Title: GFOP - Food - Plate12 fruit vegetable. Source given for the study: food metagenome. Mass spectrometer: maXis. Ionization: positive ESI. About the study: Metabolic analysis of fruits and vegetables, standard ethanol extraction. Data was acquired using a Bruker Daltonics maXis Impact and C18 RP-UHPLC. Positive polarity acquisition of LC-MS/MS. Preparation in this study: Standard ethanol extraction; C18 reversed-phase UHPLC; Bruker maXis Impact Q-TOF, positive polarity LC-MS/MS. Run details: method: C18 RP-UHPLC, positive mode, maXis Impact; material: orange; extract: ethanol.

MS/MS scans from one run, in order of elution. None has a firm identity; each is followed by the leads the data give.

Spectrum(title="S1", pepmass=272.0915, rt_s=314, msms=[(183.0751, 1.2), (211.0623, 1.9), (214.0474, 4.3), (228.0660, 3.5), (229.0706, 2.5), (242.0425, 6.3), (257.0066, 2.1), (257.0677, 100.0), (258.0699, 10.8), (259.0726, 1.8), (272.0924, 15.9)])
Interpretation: Formula candidates: C15H14NO4+ (50% of fragment height). The first would be C15H13NO4 as [M+H]+.

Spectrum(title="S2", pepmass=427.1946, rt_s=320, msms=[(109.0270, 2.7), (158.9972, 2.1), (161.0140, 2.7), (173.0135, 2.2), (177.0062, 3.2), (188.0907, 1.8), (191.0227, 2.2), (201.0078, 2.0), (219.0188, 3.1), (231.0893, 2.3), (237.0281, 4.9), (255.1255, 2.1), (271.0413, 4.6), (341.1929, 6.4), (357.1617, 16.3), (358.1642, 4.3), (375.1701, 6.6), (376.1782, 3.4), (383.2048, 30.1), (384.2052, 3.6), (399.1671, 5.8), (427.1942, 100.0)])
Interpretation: Mass differences fit CO2 to 383.2048, C3H2O3 to 341.1929.

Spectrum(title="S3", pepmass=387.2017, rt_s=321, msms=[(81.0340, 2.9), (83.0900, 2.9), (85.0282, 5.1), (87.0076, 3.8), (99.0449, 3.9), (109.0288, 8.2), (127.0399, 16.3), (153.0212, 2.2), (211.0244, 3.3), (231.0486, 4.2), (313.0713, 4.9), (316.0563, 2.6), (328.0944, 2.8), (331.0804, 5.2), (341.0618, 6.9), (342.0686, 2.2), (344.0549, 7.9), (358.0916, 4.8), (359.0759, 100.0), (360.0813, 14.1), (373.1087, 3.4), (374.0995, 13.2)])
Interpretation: Small ions: 109.0288 C6H5O2+, 85.0282 C4H5O2+.

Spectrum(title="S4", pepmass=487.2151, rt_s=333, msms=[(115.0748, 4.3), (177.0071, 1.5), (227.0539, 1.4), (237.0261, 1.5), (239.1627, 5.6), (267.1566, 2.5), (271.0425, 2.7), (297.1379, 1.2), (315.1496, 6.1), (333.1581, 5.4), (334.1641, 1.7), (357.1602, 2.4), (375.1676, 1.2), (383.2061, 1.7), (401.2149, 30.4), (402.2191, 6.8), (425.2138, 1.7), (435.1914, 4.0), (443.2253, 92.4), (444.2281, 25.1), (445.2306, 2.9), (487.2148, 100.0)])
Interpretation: Mass differences fit CO2 to 443.2253, C3H2O3 to 401.2149. C21H36NaO11+; most likely C21H36O11 as [M+Na]+. No structure assigned. This ion alone may not settle the call. Confidence 0.82.

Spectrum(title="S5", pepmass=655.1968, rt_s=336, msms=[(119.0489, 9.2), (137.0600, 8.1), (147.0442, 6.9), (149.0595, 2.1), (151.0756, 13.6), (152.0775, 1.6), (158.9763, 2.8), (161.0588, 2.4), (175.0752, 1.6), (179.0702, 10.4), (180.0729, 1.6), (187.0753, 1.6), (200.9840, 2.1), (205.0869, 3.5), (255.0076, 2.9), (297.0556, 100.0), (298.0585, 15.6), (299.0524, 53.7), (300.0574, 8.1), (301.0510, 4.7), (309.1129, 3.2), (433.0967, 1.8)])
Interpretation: Small ions: 151.0756 C9H11O2+, 137.0600 C8H9O2+.

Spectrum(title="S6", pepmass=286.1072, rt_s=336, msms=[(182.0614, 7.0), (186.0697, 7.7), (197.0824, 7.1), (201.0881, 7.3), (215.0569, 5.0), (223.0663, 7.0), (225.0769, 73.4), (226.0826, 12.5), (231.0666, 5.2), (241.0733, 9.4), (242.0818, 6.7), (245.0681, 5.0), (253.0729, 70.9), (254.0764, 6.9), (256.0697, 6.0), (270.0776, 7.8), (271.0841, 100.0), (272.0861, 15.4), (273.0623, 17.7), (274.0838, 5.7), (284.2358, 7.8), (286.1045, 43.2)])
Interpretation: Best ion formula, uncertain: C16H16NO4+. The call may need more than this one scan. Confidence 0.58.

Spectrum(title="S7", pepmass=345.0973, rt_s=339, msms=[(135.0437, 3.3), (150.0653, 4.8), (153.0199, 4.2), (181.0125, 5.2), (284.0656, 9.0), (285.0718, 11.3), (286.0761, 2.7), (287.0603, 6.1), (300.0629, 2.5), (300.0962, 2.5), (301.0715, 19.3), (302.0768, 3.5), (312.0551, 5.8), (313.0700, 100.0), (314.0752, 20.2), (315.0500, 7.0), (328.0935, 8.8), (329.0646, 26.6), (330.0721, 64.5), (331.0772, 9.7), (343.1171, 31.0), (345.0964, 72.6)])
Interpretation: Mass differences fit CH4O to 313.0700. Tentatively Eupatorin, COc1ccc(-c2cc(=O)c3c(O)c(OC)c(OC)cc3o2)cc1O (C18H16O7, [M+H]+). Class: Flavonoids. Confidence 0.57.
Ranked candidates for C18H16O7 [M+H]+: Eupatorin, COc1ccc(-c2cc(=O)c3c(O)c(OC)c(OC)cc3o2)cc1O 0.57; Cirsilineol, COc1cc(-c2cc(=O)c3c(O)c(OC)c(OC)cc3o2)ccc1O 0.09; none of these 0.34

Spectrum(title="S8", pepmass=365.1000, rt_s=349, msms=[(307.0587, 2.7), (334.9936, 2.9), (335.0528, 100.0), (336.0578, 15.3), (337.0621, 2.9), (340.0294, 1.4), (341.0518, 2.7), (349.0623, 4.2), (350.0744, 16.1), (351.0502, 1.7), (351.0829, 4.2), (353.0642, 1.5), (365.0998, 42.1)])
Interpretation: [M+Na]+ of C19H18O6; a weak lead is 6-Demethoxytangeretin, COc1ccc(-c2cc(=O)c3c(OC)cc(OC)c(OC)c3o2)cc1 or something close to it. Class: Flavonoids. Confidence 0.62.
Ranked candidates for C19H18O6 [M+Na]+: Scutellarein tetramethyl ether, COc1ccc(-c2cc(=O)c3c(OC)c(OC)c(OC)cc3o2)cc1 0.30; 6-Demethoxytangeretin, COc1ccc(-c2cc(=O)c3c(OC)cc(OC)c(OC)c3o2)cc1 0.07; none of these 0.63

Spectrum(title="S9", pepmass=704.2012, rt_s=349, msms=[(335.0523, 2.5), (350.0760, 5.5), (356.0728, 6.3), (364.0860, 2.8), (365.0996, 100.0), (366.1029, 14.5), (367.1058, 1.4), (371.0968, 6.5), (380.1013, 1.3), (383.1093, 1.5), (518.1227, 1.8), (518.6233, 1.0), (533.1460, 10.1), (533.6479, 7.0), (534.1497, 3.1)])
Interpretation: Formula candidates: C22H43NO22P+ (90% of fragment height).

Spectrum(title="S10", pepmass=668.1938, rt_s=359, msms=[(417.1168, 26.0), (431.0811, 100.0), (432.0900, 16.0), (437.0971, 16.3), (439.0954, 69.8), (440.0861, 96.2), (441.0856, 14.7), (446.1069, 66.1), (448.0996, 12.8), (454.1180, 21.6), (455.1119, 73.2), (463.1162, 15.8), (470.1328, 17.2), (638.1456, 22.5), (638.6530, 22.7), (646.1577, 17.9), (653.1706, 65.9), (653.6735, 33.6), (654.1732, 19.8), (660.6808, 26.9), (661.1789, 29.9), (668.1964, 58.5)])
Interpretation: Formula candidates: C28H34N3O16+ (71% of fragment height).

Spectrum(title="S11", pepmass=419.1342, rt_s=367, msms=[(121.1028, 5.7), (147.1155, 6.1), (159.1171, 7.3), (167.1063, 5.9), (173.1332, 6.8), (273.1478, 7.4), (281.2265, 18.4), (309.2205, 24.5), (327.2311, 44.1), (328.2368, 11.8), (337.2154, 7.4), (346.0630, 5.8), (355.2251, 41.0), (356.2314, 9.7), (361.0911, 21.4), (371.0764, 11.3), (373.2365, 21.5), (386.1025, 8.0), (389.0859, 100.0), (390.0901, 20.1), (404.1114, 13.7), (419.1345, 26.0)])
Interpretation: C21H23O9+; most likely C21H22O9 as [M+H]+. No structure assigned. Much of the strong signal is not assigned to this ion.

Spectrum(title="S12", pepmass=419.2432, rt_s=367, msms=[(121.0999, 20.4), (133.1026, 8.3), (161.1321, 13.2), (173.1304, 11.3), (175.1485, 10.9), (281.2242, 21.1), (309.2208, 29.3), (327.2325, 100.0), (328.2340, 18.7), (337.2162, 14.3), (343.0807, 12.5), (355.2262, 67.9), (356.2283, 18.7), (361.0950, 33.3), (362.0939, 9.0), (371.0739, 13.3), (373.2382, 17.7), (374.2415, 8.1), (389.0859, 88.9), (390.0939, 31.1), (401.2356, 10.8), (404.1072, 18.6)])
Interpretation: Mass differences fit CH2O2 to 373.2382, CH2O2 + H2O to 355.2262. Small ions: 161.1321 C12H17+.

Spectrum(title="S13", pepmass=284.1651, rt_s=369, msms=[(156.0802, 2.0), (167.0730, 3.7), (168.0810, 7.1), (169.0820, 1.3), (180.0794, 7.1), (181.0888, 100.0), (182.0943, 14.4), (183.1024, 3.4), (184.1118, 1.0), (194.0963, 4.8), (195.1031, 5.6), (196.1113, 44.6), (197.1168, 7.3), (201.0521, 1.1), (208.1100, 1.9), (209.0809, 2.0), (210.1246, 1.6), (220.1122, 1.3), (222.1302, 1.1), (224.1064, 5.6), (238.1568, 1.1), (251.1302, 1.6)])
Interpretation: C18H22NO2+; most likely C18H21NO2 as [M+H]+. No structure assigned. Confidence 0.87.

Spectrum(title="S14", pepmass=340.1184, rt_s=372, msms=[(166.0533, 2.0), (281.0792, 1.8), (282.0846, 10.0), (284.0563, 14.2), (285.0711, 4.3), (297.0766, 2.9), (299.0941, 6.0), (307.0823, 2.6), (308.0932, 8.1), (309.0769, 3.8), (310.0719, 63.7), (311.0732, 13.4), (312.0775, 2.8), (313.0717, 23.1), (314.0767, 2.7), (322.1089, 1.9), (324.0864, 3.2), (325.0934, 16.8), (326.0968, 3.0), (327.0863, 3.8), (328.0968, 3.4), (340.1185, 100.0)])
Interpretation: Mass differences fit CH4O to 308.0932, C4H8 to 284.0563.

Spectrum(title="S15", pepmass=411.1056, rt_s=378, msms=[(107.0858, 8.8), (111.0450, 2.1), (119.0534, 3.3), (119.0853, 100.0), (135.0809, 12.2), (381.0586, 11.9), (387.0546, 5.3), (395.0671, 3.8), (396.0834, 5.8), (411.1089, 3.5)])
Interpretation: Best ion formula, uncertain: C20H20NaO8+. Confidence 0.66.

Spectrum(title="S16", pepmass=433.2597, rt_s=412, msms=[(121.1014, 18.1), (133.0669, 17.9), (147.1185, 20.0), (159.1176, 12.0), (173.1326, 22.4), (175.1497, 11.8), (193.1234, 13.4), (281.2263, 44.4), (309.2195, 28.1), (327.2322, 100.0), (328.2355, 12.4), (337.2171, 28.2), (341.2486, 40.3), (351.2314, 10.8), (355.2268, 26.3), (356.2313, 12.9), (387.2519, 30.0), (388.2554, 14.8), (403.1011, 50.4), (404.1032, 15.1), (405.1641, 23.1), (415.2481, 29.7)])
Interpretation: Mass differences fit H2O to 415.2481. C25H37O6+; most likely C25H36O6 as [M+H]+. No structure assigned. Confidence 0.87.

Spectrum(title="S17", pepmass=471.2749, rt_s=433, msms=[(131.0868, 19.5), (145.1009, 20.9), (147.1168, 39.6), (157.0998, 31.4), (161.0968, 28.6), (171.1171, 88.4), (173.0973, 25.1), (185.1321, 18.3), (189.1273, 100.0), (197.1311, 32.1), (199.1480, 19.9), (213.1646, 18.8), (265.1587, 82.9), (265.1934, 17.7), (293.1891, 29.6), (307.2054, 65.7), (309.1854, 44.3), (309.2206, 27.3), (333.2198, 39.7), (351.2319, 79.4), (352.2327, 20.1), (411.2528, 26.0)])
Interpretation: Mass differences fit C2H4O2 to 411.2528, C6H10O5 to 309.2206. C28H39O6+; most likely C28H38O6 as [M+H]+. No structure assigned. Confidence 0.89.

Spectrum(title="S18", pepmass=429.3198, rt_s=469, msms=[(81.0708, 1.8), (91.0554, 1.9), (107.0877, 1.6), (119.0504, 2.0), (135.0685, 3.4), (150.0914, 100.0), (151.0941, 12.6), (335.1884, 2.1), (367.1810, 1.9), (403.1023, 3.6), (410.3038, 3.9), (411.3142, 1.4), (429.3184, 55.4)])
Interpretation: Best ion formula, uncertain: C27H42NO3+. The selected precursor is its M+1 isotope peak. Confidence 0.73.

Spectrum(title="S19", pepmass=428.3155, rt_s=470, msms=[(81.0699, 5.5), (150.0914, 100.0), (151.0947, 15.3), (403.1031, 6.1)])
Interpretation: Best ion formula, uncertain: C27H42NO3+. Confidence 0.76.

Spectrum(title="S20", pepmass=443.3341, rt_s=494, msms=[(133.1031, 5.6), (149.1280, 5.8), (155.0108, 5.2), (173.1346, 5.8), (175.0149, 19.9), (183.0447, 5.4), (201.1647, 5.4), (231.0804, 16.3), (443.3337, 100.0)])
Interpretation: Best ion formula, uncertain: C23H48NaO6+. This ion alone may not settle the call.

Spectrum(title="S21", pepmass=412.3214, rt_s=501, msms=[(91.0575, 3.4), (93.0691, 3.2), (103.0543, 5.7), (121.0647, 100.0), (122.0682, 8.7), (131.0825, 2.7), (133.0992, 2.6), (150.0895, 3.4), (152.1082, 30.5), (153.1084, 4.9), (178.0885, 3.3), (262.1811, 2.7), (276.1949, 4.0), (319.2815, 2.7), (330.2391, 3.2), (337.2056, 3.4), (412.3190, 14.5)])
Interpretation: Small ions: 121.0647 C8H9O+, 103.0543 C8H7+.

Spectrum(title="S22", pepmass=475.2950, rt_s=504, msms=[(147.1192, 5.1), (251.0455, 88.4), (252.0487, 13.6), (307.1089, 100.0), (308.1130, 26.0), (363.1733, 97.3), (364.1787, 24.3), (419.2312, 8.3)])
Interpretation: Likely bis(2,4-ditert-butylphenyl) hydrogen phosphate, CC(C)(C)c1ccc(OP(=O)(O)Oc2ccc(C(C)(C)C)cc2C(C)(C)C)c(C(C)(C)C)c1 (C28H43O4P, [M+H]+). Class: Organic phosphoric acids and derivatives. Confidence 0.70.
Ranked candidates for C28H43O4P [M+H]+: bis(2,4-ditert-butylphenyl) hydrogen phosphate, CC(C)(C)c1ccc(OP(=O)(O)Oc2ccc(C(C)(C)C)cc2C(C)(C)C)c(C(C)(C)C)c1 0.70; none of these 0.30
